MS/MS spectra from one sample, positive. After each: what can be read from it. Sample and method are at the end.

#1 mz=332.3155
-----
  55.0550 3 = C4H7+
  56.0502 15 = C3H6N+
  57.0706 18 = C4H9+
  58.0659 9 = C3H8N+
  60.0451 4 = C2H6NO+
  67.0549 5 = C5H7+
  69.0705 4 = C5H9+
  71.0861 10 = C5H11+
  74.0606 14 = C3H8NO+
  79.0547 4 = C6H7+
  81.0705 4 = C6H9+
  85.0289 2 = C4H5O2+
  85.1017 5 = C6H13+
  86.0605 3 = C4H8NO+
  88.0761 29 = C4H10NO+
  91.0548 3 = C7H7+
  93.0703 5 = C7H9+
  95.0859 7 = C7H11+
  97.0650 2 = C6H9O+
  105.0702 3 = C8H9+
  107.0858 5 = C8H11+
  109.1014 4 = C8H13+
  118.0864 8 = C5H12NO2+
  119.0853 2 = C9H11+
  121.1015 3 = C9H13+
  122.0813 17 = C4H12NO3+
  131.0856 2
  135.1169 9 = C10H15+ (loss of C9H27NO3)
  137.0458 8
  153.1271 2 = C10H17O+ (loss of C9H25NO2)
  184.0739 2
  191.1796 4
  284.2943 20 = C18H38NO+ (loss of CH4O2)
  285.2971 4
  314.3042 2
  332.3154 100 = C19H42NO3+ precursor
-----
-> Tentative composition C19H42NO3+. This scan alone may not settle the call. Elutes at 2.8 min.

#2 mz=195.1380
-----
  55.0550 22 = C4H7+ (loss of C8H12O2)
  58.0658 25
  67.0549 72 = C5H7+ (loss of C7H12O2)
  69.0705 24 = C5H9+ (loss of C7H10O2)
  79.0548 45 = C6H7+ (loss of C6H12O2)
  81.0340 30 = C5H5O+ (loss of C7H14O)
  81.0704 100 = C6H9+ (loss of C6H10O2)
  83.0496 20 = C5H7O+ (loss of C7H12O)
  83.0860 19 = C6H11+ (loss of C6H8O2)
  84.9380 20
  89.0602 17
  91.0546 38 = C7H7+ (loss of C5H12O2)
  93.0703 72 = C7H9+ (loss of C5H10O2)
  95.0495 44 = C6H7O+ (loss of C6H12O)
  95.0859 47 = C7H11+ (loss of C5H8O2)
  97.0652 17 = C6H9O+ (loss of C6H10O)
  102.9484 19
  105.0701 19 = C8H9+ (loss of C4H10O2)
  107.0495 16 = C7H7O+ (loss of C5H12O)
  107.0857 38 = C8H11+ (loss of C4H8O2)
  109.1014 18 = C8H13+ (loss of C4H6O2)
  113.9638 37
  125.9642 54
  131.9509 24
  133.1013 33 = C10H13+ (loss of C2H6O2)
  135.0441 80
  135.1168 35 = C10H15+ (loss of C2H4O2)
  138.0662 22
  140.9511 18
  149.1324 28 = C11H17+ (loss of CH2O2)
  155.9751 19
  159.1169 23 = C12H15+ (loss of 2 H2O)
  167.0702 20
  172.9774 23
  178.9906 18
  195.1380 41 = C12H19O2+ precursor
-----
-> Ion C12H19O2+, likely [M+H]+ of C12H18O2; structure open. Elutes at 2.8 min.

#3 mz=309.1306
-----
  55.0186 10 = C3H3O+
  55.0550 14 = C4H7+
  57.0706 23 = C4H9+
  59.0498 11 = C3H7O+
  67.0549 30 = C5H7+
  69.0704 15 = C5H9+
  71.0861 13 = C5H11+
  79.0548 23 = C6H7+
  81.0341 9 = C5H5O+
  81.0704 35 = C6H9+
  83.0860 10 = C6H11+
  91.0546 15 = C7H7+
  93.0703 23 = C7H9+
  95.0496 13 = C6H7O+
  95.0859 25 = C7H11+
  97.1015 7 = C7H13+
  99.0808 8 = C6H11O+
  105.0702 11 = C8H9+
  107.0859 14 = C8H11+
  109.0651 8 = C7H9O+
  109.1013 8 = C8H13+
  119.0858 8 = C9H11+ (loss of C5H11NaO6)
  121.0285 12 = C7H5O2+ (loss of C7H17NaO4)
  121.1013 8 = C9H13+ (loss of C5H9NaO6)
  133.1012 8 = C10H13+ (loss of C4H9NaO6)
  143.0524 10
  151.1116 11 = C10H15O+ (loss of C4H7NaO5)
  153.0409 8
  189.1274 11 = C13H17O+ (loss of CH5NaO5)
  201.1273 9
  274.0917 14
  277.2162 17
  291.1952 11
  293.2108 7
  307.1847 24
  309.1304 100 = C14H22NaO6+ precursor
-----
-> Tentative composition C14H22NaO6+. The call may need more than this one scan. Elutes at 2.8 min.

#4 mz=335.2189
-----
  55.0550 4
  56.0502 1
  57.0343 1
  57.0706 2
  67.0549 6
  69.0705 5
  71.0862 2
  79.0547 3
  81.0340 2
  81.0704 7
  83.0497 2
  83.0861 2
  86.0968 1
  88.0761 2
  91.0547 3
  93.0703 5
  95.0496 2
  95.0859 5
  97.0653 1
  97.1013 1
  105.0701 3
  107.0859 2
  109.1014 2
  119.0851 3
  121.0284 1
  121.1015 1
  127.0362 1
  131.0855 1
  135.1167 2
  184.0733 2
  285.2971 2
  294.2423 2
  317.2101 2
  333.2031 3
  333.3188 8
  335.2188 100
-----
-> Losses from the precursor: H2O to 317.2101. Low-mass fragments fit 135.1167 C10H15+, 131.0855 C10H11+, 121.1015 C9H13+, 119.0851 C9H11+, 109.1014 C8H13+, 107.0859 C8H11+, 105.0701 C8H9+, 97.1013 C7H13+, 97.0653 C6H9O+, 95.0859 C7H11+, 95.0496 C6H7O+, 93.0703 C7H9+, 91.0547 C7H7+, 88.0761 C4H10NO+, 86.0968 C5H12N+, 83.0861 C6H11+, 83.0497 C5H7O+, 81.0704 C6H9+, 81.0340 C5H5O+, 79.0547 C6H7+, 71.0862 C5H11+, 69.0705 C5H9+, 67.0549 C5H7+, 57.0706 C4H9+, 57.0343 C3H5O+, 56.0502 C3H6N+, 55.0550 C4H7+. Commonly read as 91.0547 (benzyl or tropylium), though other structures fit. No confident formula. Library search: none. Elutes at 2.8 min.

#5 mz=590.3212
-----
  60.0815 5 = C3H10N+
  67.0549 8 = C5H7+
  71.0736 7
  79.0548 8 = C6H7+
  81.0704 5 = C6H9+
  86.0969 37 = C5H12N+
  91.0546 10 = C7H7+
  93.0703 6 = C7H9+
  95.0859 3
  104.1073 100 = C5H14NO+
  105.0702 5 = C8H9+
  105.1105 4
  117.0700 3
  119.0857 3
  131.0855 3
  146.9817 28 = C2H5NaO4P+
  184.0732 4
  407.2548 6
  531.2480 46 = C27H41NaO7P+ (loss of C3H9N)
  532.2516 14
  590.3209 15 = C30H50NNaO7P+ precursor
-----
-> Tentatively the lipid LPC 22:6 (C30H50NO7P, [M+Na]+). Elutes at 2.8 min.

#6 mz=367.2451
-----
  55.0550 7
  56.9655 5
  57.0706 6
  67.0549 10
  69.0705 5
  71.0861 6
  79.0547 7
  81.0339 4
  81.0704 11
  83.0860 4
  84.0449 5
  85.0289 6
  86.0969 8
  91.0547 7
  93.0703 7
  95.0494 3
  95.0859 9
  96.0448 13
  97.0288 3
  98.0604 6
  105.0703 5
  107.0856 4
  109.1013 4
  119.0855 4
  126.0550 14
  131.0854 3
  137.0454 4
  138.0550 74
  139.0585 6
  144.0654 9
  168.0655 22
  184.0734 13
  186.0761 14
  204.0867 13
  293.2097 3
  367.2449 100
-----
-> Low-mass fragments fit 144.0654 C6H10NO3+, 107.0856 C8H11+, 105.0703 C8H9+, 98.0604 C5H8NO+, 96.0448 C5H6NO+, 95.0859 C7H11+, 93.0703 C7H9+, 91.0547 C7H7+, 86.0969 C5H12N+, 85.0289 C4H5O2+, 84.0449 C4H6NO+, 83.0860 C6H11+, 81.0704 C6H9+, 81.0339 C5H5O+, 79.0547 C6H7+, 71.0861 C5H11+, 69.0705 C5H9+, 67.0549 C5H7+, 57.0706 C4H9+, 55.0550 C4H7+. No confident formula. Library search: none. Elutes at 2.8 min.

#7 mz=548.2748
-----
  60.0815 9 = C3H10N+
  67.0549 5 = C5H7+
  71.0735 4
  79.0548 4 = C6H7+
  81.0705 3
  86.0969 40 = C5H12N+
  87.1001 5
  91.0546 5 = C7H7+
  93.0703 3
  95.0859 3
  98.9844 4
  104.1073 26 = C5H14NO+
  105.0702 2
  105.1105 6
  120.9663 5
  124.9999 24
  164.0082 3
  184.0733 100
  185.0769 14
  186.0778 7
  505.2326 12 = C25H39NaO7P+ (loss of C2H5N)
  506.2356 3
  546.3482 6
  548.2748 5 = C27H44NNaO7P+ precursor
-----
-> Tentative composition C27H44NNaO7P+. Elutes at 2.8 min.

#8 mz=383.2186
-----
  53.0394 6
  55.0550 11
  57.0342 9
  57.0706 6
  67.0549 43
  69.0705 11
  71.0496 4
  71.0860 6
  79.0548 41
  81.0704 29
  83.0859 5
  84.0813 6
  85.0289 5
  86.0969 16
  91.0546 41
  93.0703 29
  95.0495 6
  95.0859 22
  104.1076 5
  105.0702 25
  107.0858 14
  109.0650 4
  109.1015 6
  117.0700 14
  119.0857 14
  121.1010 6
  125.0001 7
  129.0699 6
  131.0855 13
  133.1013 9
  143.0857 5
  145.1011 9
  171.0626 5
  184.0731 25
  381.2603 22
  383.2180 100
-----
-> Low-mass fragments fit 145.1011 C11H13+, 143.0857 C11H11+, 133.1013 C10H13+, 131.0855 C10H11+, 129.0699 C10H9+, 121.1010 C9H13+, 119.0857 C9H11+, 117.0700 C9H9+, 109.1015 C8H13+, 107.0858 C8H11+, 105.0702 C8H9+, 104.1076 C5H14NO+, 95.0859 C7H11+, 95.0495 C6H7O+, 93.0703 C7H9+, 91.0546 C7H7+, 86.0969 C5H12N+, 85.0289 C4H5O2+, 84.0813 C5H10N+, 83.0859 C6H11+, 81.0704 C6H9+, 79.0548 C6H7+, 71.0860 C5H11+, 71.0496 C4H7O+, 69.0705 C5H9+, 67.0549 C5H7+, 57.0706 C4H9+, 57.0342 C3H5O+, 55.0550 C4H7+, 53.0394 C4H5+. Commonly read as 91.0546 (benzyl or tropylium), 84.0813 (lysine or pipecolate immonium), though other structures fit. No confident formula. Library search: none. Elutes at 2.8 min.

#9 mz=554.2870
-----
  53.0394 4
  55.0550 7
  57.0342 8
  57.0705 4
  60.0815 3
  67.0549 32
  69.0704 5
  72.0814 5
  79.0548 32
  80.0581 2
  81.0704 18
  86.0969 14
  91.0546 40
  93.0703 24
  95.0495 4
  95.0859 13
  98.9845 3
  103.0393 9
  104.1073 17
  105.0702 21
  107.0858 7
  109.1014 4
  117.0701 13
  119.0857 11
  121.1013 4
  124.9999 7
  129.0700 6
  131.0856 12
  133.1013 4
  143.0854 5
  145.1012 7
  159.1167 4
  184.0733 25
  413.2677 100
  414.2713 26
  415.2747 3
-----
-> Low-mass fragments fit 145.1012 C11H13+, 131.0856 C10H11+, 129.0700 C10H9+, 119.0857 C9H11+, 117.0701 C9H9+, 107.0858 C8H11+, 105.0702 C8H9+, 104.1073 C5H14NO+, 103.0393 C4H7O3+, 95.0859 C7H11+, 93.0703 C7H9+, 91.0546 C7H7+, 86.0969 C5H12N+, 81.0704 C6H9+, 79.0548 C6H7+, 69.0704 C5H9+, 67.0549 C5H7+, 57.0342 C3H5O+, 55.0550 C4H7+. Commonly read as 104.1073 (choline), 91.0546 (benzyl or tropylium), though other structures fit. Tentative formulas, best first: C28H45NO8P+ 0.33. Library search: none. Elutes at 2.8 min.

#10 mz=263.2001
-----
  55.0550 41 = C4H7+
  57.0706 25 = C4H9+
  67.0549 66 = C5H7+ (loss of C12H20O2)
  69.0705 27 = C5H9+ (loss of C12H18O2)
  71.0861 15 = C5H11+ (loss of C12H16O2)
  79.0547 65 = C6H7+ (loss of C11H20O2)
  81.0704 79 = C6H9+ (loss of C11H18O2)
  83.0496 13 = C5H7O+ (loss of C12H20O)
  83.0860 19 = C6H11+ (loss of C11H16O2)
  91.0547 66 = C7H7+ (loss of C10H20O2)
  93.0703 87 = C7H9+ (loss of C10H18O2)
  95.0495 15 = C6H7O+ (loss of C11H20O)
  95.0860 54 = C7H11+ (loss of C10H16O2)
  105.0702 78 = C8H9+ (loss of C9H18O2)
  107.0858 35 = C8H11+ (loss of C9H16O2)
  109.0651 17 = C7H9O+ (loss of C10H18O)
  109.1014 25 = C8H13+ (loss of C9H14O2)
  117.0701 24 = C9H9+ (loss of C8H18O2)
  119.0857 78 = C9H11+ (loss of C8H16O2)
  121.1014 35 = C9H13+ (loss of C8H14O2)
  129.0698 19 = C10H9+ (loss of C7H18O2)
  131.0856 29 = C10H11+ (loss of C7H16O2)
  133.1012 49 = C10H13+ (loss of C7H14O2)
  135.1166 21 = C10H15+ (loss of C7H12O2)
  143.0853 15 = C11H11+ (loss of C6H16O2)
  145.1012 19 = C11H13+ (loss of C6H14O2)
  147.0804 13 = C10H11O+ (loss of C7H16O)
  147.1168 33 = C11H15+ (loss of C6H12O2)
  149.1326 11 = C11H17+ (loss of C6H10O2)
  161.0959 21 = C11H13O+ (loss of C6H14O)
  161.1321 23 = C12H17+ (loss of C5H10O2)
  175.1113 18 = C12H15O+ (loss of C5H12O)
  193.1220 11 = C12H17O2+ (loss of C5H10)
  203.1798 16 = C15H23+ (loss of C2H4O2)
  245.1904 15 = C17H25O+ (loss of H2O)
  263.2002 100 = C17H27O2+ precursor
-----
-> Tentatively the lipid FA 17:3;O (C17H28O3, [M+H-H2O]+). Elutes at 2.8 min.

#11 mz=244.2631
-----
  55.0549 5 = C4H7+ (loss of C11H27NO)
  57.0706 22 = C4H9+ (loss of C11H25NO)
  58.0658 2 = C3H8N+ (loss of C12H26O)
  62.0607 17 = C2H8NO+ (loss of C13H26)
  67.0548 4 = C5H7+ (loss of C10H27NO)
  69.0704 5 = C5H9+ (loss of C10H25NO)
  71.0861 11 = C5H11+ (loss of C10H23NO)
  79.0549 4
  81.0704 8 = C6H9+ (loss of C9H25NO)
  83.0860 3 = C6H11+ (loss of C9H23NO)
  85.1015 6 = C6H13+ (loss of C9H21NO)
  91.0547 5
  93.0702 3
  95.0860 5 = C7H11+ (loss of C8H23NO)
  97.0650 2
  97.1015 3 = C7H13+ (loss of C8H21NO)
  105.0702 4
  107.0857 3
  109.1015 3 = C8H13+ (loss of C7H21NO)
  117.0703 4
  119.0855 3
  121.1014 3
  129.0698 3
  131.0855 5
  133.1011 2
  143.0854 3
  157.1013 2
  163.1480 2
  173.1322 2
  180.1747 2
  183.1173 1
  185.1326 2
  198.1856 3
  226.1799 9
  242.2834 2
  244.2632 100 = C15H34NO+ precursor
-----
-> Tentative composition C15H34NO+. Elutes at 2.8 min.
Candidates for C15H33NO [M+H]+, with the chance of each: 2-(ethylamino)tridecan-1-ol, CCCCCCCCCCCC(CO)NCC 0.06; 2-amino-2-propyldodecan-1-ol, CCCCCCCCCCC(N)(CO)CCC 0.04; 2-amino-2-hexylnonan-1-ol, CCCCCCCC(N)(CO)CCCCCC 0.03; other 0.87

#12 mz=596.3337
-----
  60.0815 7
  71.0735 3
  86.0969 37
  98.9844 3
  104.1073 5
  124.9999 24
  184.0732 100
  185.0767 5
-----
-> Low-mass fragments fit 86.0969 C5H12N+, 60.0815 C3H10N+. No confident formula. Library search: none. Elutes at 2.8 min.

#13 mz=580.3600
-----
  60.0815 7 = C3H10N+
  71.0736 3
  86.0969 36 = C5H12N+
  98.9846 3
  104.1073 7 = C5H14NO+
  125.0000 23 = C2H6O4P+
  184.0734 100 = C5H15NO4P+
  185.0770 4
  580.3613 9 = C28H55NO9P+ precursor
-----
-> Ion C28H55NO9P+, likely [M+H]+ of C28H54NO9P; structure open. Likely class: Glycerophospholipids. Elutes at 2.9 min.

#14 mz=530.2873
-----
  55.0550 16 = C4H7+
  57.0342 28 = C3H5O+
  57.0706 6 = C4H9+
  62.0608 16 = C2H8NO+
  67.0549 63 = C5H7+
  69.0705 17 = C5H9+
  79.0548 49 = C6H7+
  81.0704 41 = C6H9+
  86.0969 14 = C5H12N+
  91.0547 57 = C7H7+
  92.0579 8
  93.0703 39 = C7H9+
  95.0859 26 = C7H11+
  98.9847 9 = H4O4P+
  103.0393 30 = C4H7O3+
  104.1073 20 = C5H14NO+
  105.0702 32 = C8H9+
  107.0856 15 = C8H11+
  109.1015 9 = C8H13+
  117.0701 15 = C9H9+
  119.0858 24 = C9H11+
  121.1012 9 = C9H13+
  125.0000 10 = C2H6O4P+
  129.0701 6 = C10H9+
  131.0857 14 = C10H11+
  133.1013 11 = C10H13+
  145.1012 8 = C11H13+
  146.9820 8
  157.0496 6 = C7H9O4+
  184.0736 25 = C5H15NO4P+
  203.1792 6 = C15H23+
  387.2883 100
  388.2918 43
  389.2583 19 = C23H35NO4+•
  389.3036 19
  390.2704 6
-----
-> Tentative composition C26H45NO8P+. Elutes at 2.9 min.

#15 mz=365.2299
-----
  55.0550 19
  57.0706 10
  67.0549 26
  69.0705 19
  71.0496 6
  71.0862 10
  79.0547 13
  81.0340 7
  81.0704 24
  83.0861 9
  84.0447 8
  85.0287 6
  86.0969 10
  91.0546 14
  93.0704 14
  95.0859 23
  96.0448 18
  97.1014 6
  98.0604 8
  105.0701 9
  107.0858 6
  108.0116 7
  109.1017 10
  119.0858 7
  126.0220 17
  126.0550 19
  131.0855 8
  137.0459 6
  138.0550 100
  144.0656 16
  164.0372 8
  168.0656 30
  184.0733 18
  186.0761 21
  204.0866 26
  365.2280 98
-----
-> Low-mass fragments fit 144.0656 C6H10NO3+, 131.0855 C10H11+, 119.0858 C9H11+, 109.1017 C8H13+, 107.0858 C8H11+, 105.0701 C8H9+, 98.0604 C5H8NO+, 97.1014 C7H13+, 96.0448 C5H6NO+, 95.0859 C7H11+, 93.0704 C7H9+, 91.0546 C7H7+, 86.0969 C5H12N+, 85.0287 C4H5O2+, 84.0447 C4H6NO+, 83.0861 C6H11+, 81.0704 C6H9+, 81.0340 C5H5O+, 79.0547 C6H7+, 71.0862 C5H11+, 71.0496 C4H7O+, 69.0705 C5H9+, 67.0549 C5H7+, 57.0706 C4H9+, 55.0550 C4H7+. No confident formula. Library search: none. Elutes at 2.9 min.

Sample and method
Instrument: Q Exactive
Method: C8 column, positive mode, Q Exactive
Run type: pooled QC
Project: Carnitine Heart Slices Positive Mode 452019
